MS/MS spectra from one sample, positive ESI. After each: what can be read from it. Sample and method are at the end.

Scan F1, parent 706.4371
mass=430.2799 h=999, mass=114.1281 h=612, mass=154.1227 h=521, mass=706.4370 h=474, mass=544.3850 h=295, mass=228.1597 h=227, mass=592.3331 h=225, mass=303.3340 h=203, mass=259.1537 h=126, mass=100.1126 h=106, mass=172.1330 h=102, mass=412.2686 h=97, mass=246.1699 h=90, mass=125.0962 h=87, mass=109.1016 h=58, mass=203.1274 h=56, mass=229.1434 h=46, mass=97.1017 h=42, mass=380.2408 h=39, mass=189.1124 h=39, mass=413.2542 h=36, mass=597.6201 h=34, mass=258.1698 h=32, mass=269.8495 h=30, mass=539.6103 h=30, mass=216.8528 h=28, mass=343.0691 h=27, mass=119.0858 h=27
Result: Precursor loses C6H10O5 to 544.3850. Tentative formulas, best first: C35H64NO13+ 0.61. Under C35H64NO13+: peaks explained: 592.3331 C28H50NO12+, 544.3850 C29H54NO8+, 430.2799 C22H40NO7+, 259.1537 C13H23O5+, 246.1699 C12H24NO4+, 229.1434 C12H21O4+, 228.1597 C12H22NO3+, 203.1274 C10H19O4+, 172.1330 C9H18NO2+, 154.1227 C9H16NO+, 125.0962 C8H13O+, 109.1016 C8H13+, 97.1017 C7H13+. Retention time: 9.6 min.

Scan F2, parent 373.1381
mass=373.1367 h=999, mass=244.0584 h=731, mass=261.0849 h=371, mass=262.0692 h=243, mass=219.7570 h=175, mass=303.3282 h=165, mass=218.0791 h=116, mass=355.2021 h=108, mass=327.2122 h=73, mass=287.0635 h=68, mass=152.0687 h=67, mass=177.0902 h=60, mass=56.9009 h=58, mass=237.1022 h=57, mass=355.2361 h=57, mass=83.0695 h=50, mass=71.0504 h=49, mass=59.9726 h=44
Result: Ion formula probably C17H22N2NaO6+. Estimated probability 0.51. Retention time: 8.7 min.
Peak assignments: 152.0687 = C6H11NNaO2+ | 218.0791 = C10H13NNaO3+ loss of C7H9NO3 | 237.1022 = C15H13N2O+ loss of C2H9NaO5 | 244.0584 = C11H11NNaO4+ loss of C6H11NO2 | 261.0849 = C11H14N2NaO4+ loss of C6H8O2 | 262.0692 = C11H13NNaO5+ loss of C6H9NO | 373.1367 = precursor

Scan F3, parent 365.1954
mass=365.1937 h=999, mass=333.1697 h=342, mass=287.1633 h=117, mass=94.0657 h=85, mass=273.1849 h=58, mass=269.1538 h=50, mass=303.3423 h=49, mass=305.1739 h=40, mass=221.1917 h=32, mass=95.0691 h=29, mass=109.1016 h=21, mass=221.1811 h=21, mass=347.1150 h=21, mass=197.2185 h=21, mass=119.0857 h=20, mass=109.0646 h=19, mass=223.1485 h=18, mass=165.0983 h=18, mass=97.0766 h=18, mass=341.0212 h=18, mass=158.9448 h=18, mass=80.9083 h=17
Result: Precursor loses CH4O to 333.1697, C2H4O2 to 305.1739. Fragments with one fitting formula: 119.0857 C9H11+, 109.1016 C8H13+, 109.0646 C7H9O+, 97.0766 C5H9N2+, 94.0657 C6H8N+. Retention time: 9.3 min.

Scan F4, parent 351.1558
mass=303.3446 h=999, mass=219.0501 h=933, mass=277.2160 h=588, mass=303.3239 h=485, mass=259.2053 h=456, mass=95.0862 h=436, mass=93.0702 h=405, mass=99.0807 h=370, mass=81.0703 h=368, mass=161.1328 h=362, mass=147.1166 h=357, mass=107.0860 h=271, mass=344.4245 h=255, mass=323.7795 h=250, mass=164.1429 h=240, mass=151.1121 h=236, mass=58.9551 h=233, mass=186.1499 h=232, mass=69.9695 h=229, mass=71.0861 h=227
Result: Fragments with one fitting formula: 161.1328 C12H17+, 151.1121 C10H15O+, 147.1166 C11H15+, 107.0860 C8H11+, 99.0807 C6H11O+, 95.0862 C7H11+, 93.0702 C7H9+, 81.0703 C6H9+, 71.0861 C5H11+. Retention time: 8.7 min.

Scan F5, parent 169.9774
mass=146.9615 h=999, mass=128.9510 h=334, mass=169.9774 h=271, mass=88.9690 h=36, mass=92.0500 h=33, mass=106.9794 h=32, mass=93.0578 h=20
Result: Likely inorganic or metal-containing ion. Estimated probability 0.80. Retention time: 8.9 min.

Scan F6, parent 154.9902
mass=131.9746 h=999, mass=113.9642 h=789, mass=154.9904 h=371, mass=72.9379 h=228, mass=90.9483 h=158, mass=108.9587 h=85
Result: Likely inorganic or metal-containing ion. Estimated probability 0.80. Retention time: 9.7 min.

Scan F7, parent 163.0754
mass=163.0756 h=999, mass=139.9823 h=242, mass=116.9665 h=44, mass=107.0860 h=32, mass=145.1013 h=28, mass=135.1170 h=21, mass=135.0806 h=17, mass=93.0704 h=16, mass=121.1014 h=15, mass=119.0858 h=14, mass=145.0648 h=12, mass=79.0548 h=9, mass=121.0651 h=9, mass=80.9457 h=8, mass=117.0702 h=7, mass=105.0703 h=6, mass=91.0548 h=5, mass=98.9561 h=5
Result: Ion formula C10H11O2+; adduct and structure open. Another ion of the same compound would help confirm this. Retention time: 9.0 min.

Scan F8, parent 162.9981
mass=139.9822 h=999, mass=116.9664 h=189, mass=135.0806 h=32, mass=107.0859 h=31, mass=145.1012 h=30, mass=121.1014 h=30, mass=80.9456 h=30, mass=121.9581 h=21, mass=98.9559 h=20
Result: Likely inorganic or metal-containing ion. Estimated probability 0.80. Retention time: 9.4 min.

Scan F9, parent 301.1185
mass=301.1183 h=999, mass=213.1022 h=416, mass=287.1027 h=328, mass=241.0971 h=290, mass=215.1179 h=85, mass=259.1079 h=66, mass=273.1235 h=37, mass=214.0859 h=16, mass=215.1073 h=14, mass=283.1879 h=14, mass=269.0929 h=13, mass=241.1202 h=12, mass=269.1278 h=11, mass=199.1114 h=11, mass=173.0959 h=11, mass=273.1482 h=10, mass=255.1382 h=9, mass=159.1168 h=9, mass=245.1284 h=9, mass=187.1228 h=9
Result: C16H17N2O4+; most likely C16H16N2O4 as [M+H]+. No structure assigned. Estimated probability 0.73. Retention time: 9.1 min.
Peak assignments: 213.1022 = C13H13N2O+ loss of C3H4O3 | 215.1179 = C13H15N2O+ loss of C3H2O3 | 241.0971 = C14H13N2O2+ loss of C2H4O2 | 259.1079 = C14H15N2O3+ loss of C2H2O | 273.1235 = C15H17N2O3+ loss of CO | 287.1027 = C15H15N2O4+ loss of CH2 | 301.1183 = precursor

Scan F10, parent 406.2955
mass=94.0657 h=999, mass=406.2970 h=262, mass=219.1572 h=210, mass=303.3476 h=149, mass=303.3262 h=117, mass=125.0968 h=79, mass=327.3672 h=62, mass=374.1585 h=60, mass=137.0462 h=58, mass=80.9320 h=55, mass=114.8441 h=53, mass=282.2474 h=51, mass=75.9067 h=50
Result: Ion formula probably C24H40NO4+. A better scan would help confirm this. Estimated probability 0.78. Retention time: 8.6 min.
Peak assignments: 94.0657 = C6H8N+ | 125.0968 = C8H13O+ | 406.2970 = precursor

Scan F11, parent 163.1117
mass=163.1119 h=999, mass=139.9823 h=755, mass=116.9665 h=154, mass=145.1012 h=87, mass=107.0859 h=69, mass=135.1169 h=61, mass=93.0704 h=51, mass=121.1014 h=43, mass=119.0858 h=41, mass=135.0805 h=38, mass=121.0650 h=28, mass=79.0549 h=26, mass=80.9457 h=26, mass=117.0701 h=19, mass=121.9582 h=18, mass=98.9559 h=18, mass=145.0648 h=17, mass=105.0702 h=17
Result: Ion formula probably C11H15O+. Retention time: 8.9 min.

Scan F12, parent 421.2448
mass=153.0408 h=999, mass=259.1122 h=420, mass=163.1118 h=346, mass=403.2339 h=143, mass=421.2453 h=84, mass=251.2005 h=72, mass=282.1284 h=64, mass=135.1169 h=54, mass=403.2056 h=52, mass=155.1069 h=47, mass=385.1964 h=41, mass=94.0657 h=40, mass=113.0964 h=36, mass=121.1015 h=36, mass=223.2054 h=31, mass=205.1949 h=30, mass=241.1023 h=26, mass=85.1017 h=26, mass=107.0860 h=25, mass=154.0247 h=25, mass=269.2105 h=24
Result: C21H33N4O5+; most likely C21H32N4O5 as [M+H]+. No structure assigned. A better scan would help confirm this. Estimated probability 0.77. Retention time: 9.6 min.
Peak assignments: 135.1169 = C10H15+ | 153.0408 = C5H5N4O2+ | 155.1069 = C9H15O2+ | 163.1118 = C11H15O+ | 251.2005 = C16H27O2+ loss of C5H6N4O3 | 259.1122 = C19H15O+ loss of C2H18N4O4 | 403.2339 = C21H31N4O4+ loss of H2O | 421.2453 = precursor

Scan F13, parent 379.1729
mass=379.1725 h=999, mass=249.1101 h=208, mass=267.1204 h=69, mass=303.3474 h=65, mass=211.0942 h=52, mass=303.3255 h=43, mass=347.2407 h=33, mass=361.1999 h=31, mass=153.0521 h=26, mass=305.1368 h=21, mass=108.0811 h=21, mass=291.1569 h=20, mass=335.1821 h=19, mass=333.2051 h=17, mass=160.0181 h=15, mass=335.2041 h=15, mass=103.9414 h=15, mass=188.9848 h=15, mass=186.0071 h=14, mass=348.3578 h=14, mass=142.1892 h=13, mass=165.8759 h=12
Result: Ion formula probably C18H28NaO7+. Estimated probability 0.77. Retention time: 9.7 min.
Peak assignments: 153.0521 = C6H10NaO3+ | 211.0942 = C9H16NaO4+ loss of C9H12O3 | 249.1101 = C12H18NaO4+ loss of C6H10O3 | 267.1204 = C12H20NaO5+ loss of C6H8O2 | 291.1569 = C15H24NaO4+ loss of C3H4O3 | 305.1368 = C15H22NaO5+ loss of C3H6O2 | 379.1725 = precursor

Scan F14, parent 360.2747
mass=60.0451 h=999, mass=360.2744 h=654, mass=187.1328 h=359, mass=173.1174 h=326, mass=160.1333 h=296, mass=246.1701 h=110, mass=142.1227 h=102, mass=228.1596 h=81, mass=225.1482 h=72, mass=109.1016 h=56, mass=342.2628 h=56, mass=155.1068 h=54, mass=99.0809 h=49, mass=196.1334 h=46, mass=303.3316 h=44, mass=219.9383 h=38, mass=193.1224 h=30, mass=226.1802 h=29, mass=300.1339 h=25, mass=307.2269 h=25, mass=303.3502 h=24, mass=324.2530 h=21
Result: C19H38NO5+; most likely C19H37NO5 as [M+H]+. No structure assigned. Estimated probability 0.85. Retention time: 8.9 min.
Peak assignments: 60.0451 = C2H6NO+ | 99.0809 = C6H11O+ | 109.1016 = C8H13+ | 142.1227 = C8H16NO+ | 155.1068 = C9H15O2+ | 160.1333 = C8H18NO2+ | 173.1174 = C9H17O3+ loss of C10H21NO2 | 187.1328 = C10H19O3+ loss of C9H19NO2 | 196.1334 = C11H18NO2+ loss of C8H20O3 | 228.1596 = C12H22NO3+ loss of C7H16O2 | 246.1701 = C12H24NO4+ loss of C7H14O | 360.2744 = precursor

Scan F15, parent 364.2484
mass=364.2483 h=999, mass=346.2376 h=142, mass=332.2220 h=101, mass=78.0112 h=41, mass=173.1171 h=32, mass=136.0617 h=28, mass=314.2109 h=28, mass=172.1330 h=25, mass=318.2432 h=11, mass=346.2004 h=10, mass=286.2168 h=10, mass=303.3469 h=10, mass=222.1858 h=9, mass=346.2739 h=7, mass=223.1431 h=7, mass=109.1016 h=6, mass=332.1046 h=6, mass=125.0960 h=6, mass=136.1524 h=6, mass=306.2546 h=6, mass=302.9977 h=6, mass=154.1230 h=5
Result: C21H34NO4+; most likely C21H33NO4 as [M+H]+. No structure assigned. Estimated probability 0.74. Retention time: 8.6 min.
Peak assignments: 109.1016 = C8H13+ | 125.0960 = C8H13O+ | 136.0617 = C4H10NO4+ | 172.1330 = C9H18NO2+ loss of C12H16O2 | 173.1171 = C9H17O3+ loss of C12H17NO | 222.1858 = C14H24NO+ loss of C7H10O3 | 286.2168 = C19H28NO+ loss of C2H6O3 | 318.2432 = C20H32NO2+ loss of CH2O2 | 332.2220 = C20H30NO3+ loss of CH4O | 346.2376 = C21H32NO3+ loss of H2O | 364.2483 = precursor

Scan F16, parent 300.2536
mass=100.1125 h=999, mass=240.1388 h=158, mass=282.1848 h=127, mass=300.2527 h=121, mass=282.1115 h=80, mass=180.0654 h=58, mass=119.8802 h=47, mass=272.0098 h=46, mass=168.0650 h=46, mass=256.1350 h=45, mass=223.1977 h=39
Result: Ion formula probably C17H34NO3+. A better scan would help confirm this. Estimated probability 0.81. Retention time: 9.2 min.
Peak assignments: 100.1125 = C6H14N+ | 300.2527 = precursor

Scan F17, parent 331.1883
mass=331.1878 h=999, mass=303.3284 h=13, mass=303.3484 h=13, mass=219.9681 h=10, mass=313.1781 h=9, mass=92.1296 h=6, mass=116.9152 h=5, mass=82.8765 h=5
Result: Ion formula C18H28NaO4+; adduct and structure open. A better scan would help confirm this. Retention time: 9.2 min.

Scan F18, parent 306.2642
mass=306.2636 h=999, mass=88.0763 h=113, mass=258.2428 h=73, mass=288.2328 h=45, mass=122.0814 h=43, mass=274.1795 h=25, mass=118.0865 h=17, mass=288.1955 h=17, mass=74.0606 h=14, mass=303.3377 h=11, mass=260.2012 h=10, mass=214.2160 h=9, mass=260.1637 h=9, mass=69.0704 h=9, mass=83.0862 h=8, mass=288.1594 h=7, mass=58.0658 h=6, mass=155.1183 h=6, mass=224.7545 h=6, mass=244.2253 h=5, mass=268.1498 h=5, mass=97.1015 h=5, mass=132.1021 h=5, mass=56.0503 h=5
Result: C16H36NO4+; most likely C16H35NO4 as [M+H]+. No structure assigned. Estimated probability 0.73. Retention time: 9.2 min.
Peak assignments: 56.0503 = C3H6N+ | 58.0658 = C3H8N+ | 69.0704 = C5H9+ | 74.0606 = C3H8NO+ | 83.0862 = C6H11+ | 88.0763 = C4H10NO+ | 97.1015 = C7H13+ | 118.0865 = C5H12NO2+ loss of C11H24O2 | 122.0814 = C4H12NO3+ loss of C12H24O | 132.1021 = C6H14NO2+ loss of C10H22O2 | 258.2428 = C15H32NO2+ loss of CH4O2 | 306.2636 = precursor
Ranked candidates for C16H35NO4 [M+H]+: 2-hydroxy-N,N-bis(2-hydroxyethyl)dodecan-1-amine oxide, CCCCCCCCCCC(O)C[N+]([O-])(CCO)CCO 0.35 | other 0.65

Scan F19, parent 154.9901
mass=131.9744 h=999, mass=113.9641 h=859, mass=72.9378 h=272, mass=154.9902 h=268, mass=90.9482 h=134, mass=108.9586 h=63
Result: Likely inorganic or metal-containing ion. Estimated probability 0.80. Retention time: 9.4 min.

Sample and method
Listed for the study as a whole: Synechococcus, environmental samples
Mass spectrometer: Orbitrap QExactive HF
Preparation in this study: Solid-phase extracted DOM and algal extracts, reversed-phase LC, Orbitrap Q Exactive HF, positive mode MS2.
Sample: material: algal extract
Project: DOM Interlab-LCMS 2021 - lab15
Tags: DOM, Interlab Study
